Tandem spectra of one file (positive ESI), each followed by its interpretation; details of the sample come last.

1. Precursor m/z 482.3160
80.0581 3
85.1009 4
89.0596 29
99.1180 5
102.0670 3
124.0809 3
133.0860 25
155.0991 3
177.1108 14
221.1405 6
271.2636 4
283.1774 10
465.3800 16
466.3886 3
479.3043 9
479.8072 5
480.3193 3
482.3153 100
Small ions: 133.0860 C6H13O3+, 89.0596 C4H9O2+, 85.1009 C6H13+. RT = 6.8 min

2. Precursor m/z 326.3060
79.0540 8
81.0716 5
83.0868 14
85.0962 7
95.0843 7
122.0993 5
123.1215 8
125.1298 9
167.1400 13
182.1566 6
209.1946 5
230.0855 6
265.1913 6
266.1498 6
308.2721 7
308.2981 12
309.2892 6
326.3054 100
Composition C20H40NO2+; not identified further. RT = 6.8 min

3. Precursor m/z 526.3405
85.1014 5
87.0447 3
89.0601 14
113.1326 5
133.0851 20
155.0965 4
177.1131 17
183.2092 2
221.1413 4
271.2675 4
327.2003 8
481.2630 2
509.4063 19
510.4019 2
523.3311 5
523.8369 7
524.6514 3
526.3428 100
Small ions: 113.1326 C8H17+, 89.0601 C4H9O2+, 85.1014 C6H13+. RT = 6.8 min
